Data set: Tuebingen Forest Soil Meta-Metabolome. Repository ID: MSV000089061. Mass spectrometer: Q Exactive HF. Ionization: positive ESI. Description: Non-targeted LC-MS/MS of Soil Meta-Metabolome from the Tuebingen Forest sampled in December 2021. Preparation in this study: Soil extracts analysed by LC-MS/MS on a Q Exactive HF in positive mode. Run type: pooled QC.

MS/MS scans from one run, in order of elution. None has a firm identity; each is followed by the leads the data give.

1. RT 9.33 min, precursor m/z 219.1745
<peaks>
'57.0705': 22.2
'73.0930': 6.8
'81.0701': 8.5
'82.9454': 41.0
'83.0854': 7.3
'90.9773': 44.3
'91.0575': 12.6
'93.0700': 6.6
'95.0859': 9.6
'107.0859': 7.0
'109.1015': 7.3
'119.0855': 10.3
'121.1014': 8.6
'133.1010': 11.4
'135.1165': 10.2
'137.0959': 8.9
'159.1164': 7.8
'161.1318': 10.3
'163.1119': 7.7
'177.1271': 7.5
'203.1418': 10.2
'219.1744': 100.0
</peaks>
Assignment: Ion formula C15H23O+; adduct and structure open. Estimated probability 0.98.
Peaks:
- 57.0705: C4H9+
- 81.0701: C6H9+
- 83.0854: C6H11+
- 93.0700: C7H9+
- 95.0859: C7H11+
- 107.0859: C8H11+
- 109.1015: C8H13+
- 119.0855: C9H11+
- 121.1014: C9H13+ loss of C6H10O
- 133.1010: C10H13+ loss of C5H10O
- 135.1165: C10H15+ loss of C5H8O
- 137.0959: C9H13O+ loss of C6H10
- 159.1164: C12H15+ loss of C3H8O
- 161.1318: C12H17+ loss of C3H6O
- 163.1119: C11H15O+ loss of C4H8
- 177.1271: C12H17O+ loss of C3H6
- 219.1744: C15H23O+ precursor

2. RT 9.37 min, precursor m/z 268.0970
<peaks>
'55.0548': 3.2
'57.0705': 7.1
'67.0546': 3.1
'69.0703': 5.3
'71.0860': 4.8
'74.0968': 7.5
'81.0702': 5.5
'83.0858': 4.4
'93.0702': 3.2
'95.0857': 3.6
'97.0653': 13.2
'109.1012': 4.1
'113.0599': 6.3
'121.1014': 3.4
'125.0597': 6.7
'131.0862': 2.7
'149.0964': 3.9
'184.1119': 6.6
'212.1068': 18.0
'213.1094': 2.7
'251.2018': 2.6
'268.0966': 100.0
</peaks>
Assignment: Tentative composition C16H14NO3+. Class: Coumarins and derivatives. Estimated probability 0.87.
Peaks:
- 55.0548: C4H7+
- 67.0546: C5H7+
- 81.0702: C6H9+
- 93.0702: C7H9+
- 97.0653: C6H9O+
- 113.0599: C6H9O2+
- 125.0597: C7H9O2+
- 131.0862: C10H11+
- 184.1119: C13H14N+ loss of C3O3
- 212.1068: C14H14NO+ loss of C2O2
- 268.0966: C16H14NO3+ precursor
Ranked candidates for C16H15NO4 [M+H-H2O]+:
- Coumarin 343, O=C(O)c1cc2cc3c4c(c2oc1=O)CCCN4CCC3: 30%
- none of these: 70%

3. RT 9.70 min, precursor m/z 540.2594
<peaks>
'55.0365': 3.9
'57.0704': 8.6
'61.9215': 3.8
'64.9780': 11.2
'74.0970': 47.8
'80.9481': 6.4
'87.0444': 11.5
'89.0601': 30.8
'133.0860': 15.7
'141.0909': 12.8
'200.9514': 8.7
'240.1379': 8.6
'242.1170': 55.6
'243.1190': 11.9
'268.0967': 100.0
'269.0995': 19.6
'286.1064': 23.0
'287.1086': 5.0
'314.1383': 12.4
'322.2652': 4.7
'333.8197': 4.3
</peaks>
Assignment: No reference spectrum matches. No formula scored well. By mass alone: 141.0909 C8H13O2+, 133.0860 C6H13O3+, 89.0601 C4H9O2+, 87.0444 C4H7O2+, 74.0970 C4H12N+, 57.0704 C4H9+. Possible markers: 133.0860 (polyethylene glycol unit), 89.0601 (polyethylene glycol unit).

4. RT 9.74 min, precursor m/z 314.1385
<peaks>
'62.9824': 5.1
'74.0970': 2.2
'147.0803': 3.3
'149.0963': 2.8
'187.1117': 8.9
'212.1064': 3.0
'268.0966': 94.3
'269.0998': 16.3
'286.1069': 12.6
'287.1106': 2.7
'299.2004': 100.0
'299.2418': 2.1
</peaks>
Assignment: [M+H]+ of C18H19NO4, probably Coumarin 314, CCOC(=O)c1cc2cc3c4c(c2oc1=O)CCCN4CCC3. Much of the strong signal is not assigned to this ion.

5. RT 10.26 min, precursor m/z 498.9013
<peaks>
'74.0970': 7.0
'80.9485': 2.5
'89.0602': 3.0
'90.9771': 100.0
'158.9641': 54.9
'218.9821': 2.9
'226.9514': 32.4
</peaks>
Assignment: Likely salt cluster ion: C7H3O10F6Na6+. Estimated probability 0.96.

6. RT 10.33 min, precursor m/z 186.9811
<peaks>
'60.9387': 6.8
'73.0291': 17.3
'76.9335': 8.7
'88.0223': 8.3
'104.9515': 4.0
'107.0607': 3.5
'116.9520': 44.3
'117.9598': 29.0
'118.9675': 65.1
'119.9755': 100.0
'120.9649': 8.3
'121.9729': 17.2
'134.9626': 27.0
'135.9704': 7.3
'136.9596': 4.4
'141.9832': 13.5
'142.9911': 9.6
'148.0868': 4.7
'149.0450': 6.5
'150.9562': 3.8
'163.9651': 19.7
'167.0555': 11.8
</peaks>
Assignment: Reads as inorganic or metal-containing ion. Estimated probability 0.80.

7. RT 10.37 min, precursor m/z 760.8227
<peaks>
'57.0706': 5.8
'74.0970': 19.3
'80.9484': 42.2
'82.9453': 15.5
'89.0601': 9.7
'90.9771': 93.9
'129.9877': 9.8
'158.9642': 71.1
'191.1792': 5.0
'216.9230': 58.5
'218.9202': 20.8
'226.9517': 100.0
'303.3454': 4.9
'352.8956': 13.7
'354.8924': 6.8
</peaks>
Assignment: Likely salt cluster ion: C10H10O20ClNa12+. Estimated probability 0.89.

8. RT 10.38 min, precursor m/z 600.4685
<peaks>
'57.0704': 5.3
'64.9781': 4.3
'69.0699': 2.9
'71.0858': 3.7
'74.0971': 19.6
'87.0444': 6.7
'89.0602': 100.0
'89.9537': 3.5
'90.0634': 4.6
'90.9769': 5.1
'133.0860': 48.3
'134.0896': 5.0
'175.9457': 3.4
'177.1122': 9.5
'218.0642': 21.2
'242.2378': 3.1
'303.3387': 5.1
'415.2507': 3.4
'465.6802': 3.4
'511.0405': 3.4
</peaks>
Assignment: Likely Polidocanol, CCCCCCCCCCCCOCCOCCOCCOCCOCCOCCOCCOCCOCCO or a close isomer (C30H62O10, [M+NH4]+). Class: Organooxygen compounds. Estimated probability 0.73.
Peaks:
- 57.0704: C4H9+
- 87.0444: C4H7O2+
- 89.0602: C4H9O2+
- 133.0860: C6H13O3+
- 177.1122: C8H17O4+
Ranked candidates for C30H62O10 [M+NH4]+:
- Polidocanol, CCCCCCCCCCCCOCCOCCOCCOCCOCCOCCOCCOCCOCCO: 73%
- none of these: 27%

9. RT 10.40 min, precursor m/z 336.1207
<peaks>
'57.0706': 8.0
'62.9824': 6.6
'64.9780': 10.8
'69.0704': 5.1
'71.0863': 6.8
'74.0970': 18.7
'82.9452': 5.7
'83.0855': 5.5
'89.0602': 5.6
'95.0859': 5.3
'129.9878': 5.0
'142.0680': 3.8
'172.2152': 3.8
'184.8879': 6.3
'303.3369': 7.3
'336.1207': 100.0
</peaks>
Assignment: [M+Na]+ of C18H19NO4, probably Coumarin 314, CCOC(=O)c1cc2cc3c4c(c2oc1=O)CCCN4CCC3. Class: Coumarins and derivatives. Another ion of the same compound would help confirm this. Estimated probability 0.85.
Peaks:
- 57.0706: C4H9+
- 69.0704: C5H9+
- 71.0863: C5H11+
- 74.0970: C4H12N+
- 83.0855: C6H11+
- 95.0859: C7H11+
- 336.1207: C18H19NNaO4+ precursor

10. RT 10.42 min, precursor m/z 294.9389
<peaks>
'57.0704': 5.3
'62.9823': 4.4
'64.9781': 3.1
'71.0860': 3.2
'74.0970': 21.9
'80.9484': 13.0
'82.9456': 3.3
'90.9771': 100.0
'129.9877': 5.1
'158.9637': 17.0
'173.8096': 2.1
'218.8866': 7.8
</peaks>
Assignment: Reads as inorganic or metal-containing ion. Estimated probability 0.80.

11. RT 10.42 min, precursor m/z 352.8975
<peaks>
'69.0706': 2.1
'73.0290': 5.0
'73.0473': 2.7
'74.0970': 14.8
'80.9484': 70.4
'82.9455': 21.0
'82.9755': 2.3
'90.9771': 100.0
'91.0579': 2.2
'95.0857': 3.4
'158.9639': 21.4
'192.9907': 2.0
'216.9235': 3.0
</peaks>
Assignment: Reads as inorganic or metal-containing ion. Estimated probability 0.80.

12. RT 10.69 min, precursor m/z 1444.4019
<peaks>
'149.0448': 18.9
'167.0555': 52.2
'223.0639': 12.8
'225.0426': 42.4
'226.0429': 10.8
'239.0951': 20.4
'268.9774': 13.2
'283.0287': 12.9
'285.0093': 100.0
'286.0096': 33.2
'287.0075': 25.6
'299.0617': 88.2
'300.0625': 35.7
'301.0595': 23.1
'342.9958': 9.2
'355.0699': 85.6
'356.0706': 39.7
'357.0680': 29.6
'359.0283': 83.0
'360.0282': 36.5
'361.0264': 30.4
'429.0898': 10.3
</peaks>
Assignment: Reads as siloxane background ion. Estimated probability 0.95.

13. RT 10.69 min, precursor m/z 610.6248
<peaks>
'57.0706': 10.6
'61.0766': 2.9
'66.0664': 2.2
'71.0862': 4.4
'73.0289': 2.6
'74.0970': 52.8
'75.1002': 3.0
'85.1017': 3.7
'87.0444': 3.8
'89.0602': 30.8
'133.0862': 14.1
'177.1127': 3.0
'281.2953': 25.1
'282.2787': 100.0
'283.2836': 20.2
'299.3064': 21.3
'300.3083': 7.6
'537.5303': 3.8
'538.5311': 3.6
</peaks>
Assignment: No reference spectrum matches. No formula scored well. By mass alone: 133.0862 C6H13O3+, 89.0602 C4H9O2+. Possible markers: 89.0602 (polyethylene glycol unit).

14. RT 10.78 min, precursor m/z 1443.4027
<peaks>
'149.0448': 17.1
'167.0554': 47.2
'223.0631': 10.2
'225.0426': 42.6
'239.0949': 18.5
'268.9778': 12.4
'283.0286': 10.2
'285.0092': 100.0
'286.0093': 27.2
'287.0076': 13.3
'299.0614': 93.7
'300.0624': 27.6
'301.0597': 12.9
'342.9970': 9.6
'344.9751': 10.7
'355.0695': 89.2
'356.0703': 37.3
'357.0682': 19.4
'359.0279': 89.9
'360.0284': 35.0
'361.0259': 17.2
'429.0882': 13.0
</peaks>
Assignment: Reads as siloxane background ion. Estimated probability 0.95.

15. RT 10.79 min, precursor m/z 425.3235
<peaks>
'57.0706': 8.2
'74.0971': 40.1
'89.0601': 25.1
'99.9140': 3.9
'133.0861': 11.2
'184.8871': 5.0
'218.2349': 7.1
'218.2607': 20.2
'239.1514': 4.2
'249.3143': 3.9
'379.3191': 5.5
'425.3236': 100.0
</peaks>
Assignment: Tentative composition C23H46NaO5+. Another ion of the same compound would help confirm this.

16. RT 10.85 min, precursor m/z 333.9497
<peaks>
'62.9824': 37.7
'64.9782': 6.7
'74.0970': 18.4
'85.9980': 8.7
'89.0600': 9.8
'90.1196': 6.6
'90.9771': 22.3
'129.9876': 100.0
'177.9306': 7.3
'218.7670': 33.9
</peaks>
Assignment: Reads as inorganic or metal-containing ion. Estimated probability 0.80.

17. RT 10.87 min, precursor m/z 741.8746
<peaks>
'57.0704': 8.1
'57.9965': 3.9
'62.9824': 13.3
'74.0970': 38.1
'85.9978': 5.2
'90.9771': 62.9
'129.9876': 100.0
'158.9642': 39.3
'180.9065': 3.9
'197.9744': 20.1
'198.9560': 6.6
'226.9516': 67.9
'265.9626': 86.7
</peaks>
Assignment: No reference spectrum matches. No formula scored well. By mass alone: 74.0970 C4H12N+, 57.0704 C4H9+.

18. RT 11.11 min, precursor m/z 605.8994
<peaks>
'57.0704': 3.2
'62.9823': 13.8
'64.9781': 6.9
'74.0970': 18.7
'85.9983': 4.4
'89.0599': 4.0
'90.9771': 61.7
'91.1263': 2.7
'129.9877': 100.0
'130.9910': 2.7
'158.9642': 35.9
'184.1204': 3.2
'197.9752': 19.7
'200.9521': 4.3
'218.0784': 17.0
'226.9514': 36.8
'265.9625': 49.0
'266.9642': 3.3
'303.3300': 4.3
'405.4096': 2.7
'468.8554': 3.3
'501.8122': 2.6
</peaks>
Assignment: Reads as inorganic or metal-containing ion. Estimated probability 0.80.

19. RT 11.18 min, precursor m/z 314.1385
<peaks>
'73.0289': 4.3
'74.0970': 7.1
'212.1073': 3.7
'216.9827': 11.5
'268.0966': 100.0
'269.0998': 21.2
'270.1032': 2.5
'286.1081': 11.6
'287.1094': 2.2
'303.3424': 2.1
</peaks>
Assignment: Tentatively Coumarin 314, CCOC(=O)c1cc2cc3c4c(c2oc1=O)CCCN4CCC3 (C18H19NO4, [M+H]+). Class: Coumarins and derivatives. Estimated probability 0.58.
Peaks:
- 73.0289: C3H5O2+
- 74.0970: C4H12N+
- 268.0966: C16H14NO3+ loss of C2H6O
- 286.1081: C16H16NO4+ loss of C2H4
Ranked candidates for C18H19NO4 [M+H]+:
- Coumarin 314, CCOC(=O)c1cc2cc3c4c(c2oc1=O)CCCN4CCC3: 58%
- none of these: 42%

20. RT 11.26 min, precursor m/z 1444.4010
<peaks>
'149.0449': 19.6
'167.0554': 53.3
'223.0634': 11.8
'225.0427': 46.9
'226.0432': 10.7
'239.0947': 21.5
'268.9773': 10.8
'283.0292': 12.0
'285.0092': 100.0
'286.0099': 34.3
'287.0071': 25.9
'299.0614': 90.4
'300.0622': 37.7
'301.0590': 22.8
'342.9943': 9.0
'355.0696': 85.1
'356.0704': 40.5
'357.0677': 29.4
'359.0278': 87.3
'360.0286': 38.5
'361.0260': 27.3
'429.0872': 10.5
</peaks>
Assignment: Reads as siloxane background ion. Estimated probability 0.95.

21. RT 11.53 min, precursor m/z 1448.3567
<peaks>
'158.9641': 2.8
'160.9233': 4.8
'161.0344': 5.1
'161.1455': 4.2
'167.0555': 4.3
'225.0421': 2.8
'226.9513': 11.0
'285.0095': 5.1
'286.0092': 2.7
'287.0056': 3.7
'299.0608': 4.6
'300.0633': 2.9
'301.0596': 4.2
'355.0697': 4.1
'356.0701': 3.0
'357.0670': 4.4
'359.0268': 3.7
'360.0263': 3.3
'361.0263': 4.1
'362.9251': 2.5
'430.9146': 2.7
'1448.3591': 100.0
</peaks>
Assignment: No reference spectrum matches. No formula scored well. By mass alone: 161.0344 C8H5N2O2+.

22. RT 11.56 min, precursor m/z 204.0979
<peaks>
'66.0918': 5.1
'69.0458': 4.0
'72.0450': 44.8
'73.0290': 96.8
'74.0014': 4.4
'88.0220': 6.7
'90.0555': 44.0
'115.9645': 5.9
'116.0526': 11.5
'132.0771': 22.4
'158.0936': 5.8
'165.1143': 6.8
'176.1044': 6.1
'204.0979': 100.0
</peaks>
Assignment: Tentative composition C7H14N3O4+. Estimated probability 0.82.
Peaks:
- 69.0458: C3H5N2+
- 72.0450: C3H6NO+
- 73.0290: C3H5O2+
- 90.0555: C3H8NO2+
- 132.0771: C4H10N3O2+ loss of C3H4O2
- 158.0936: C6H12N3O2+ loss of CH2O2
- 204.0979: C7H14N3O4+ precursor
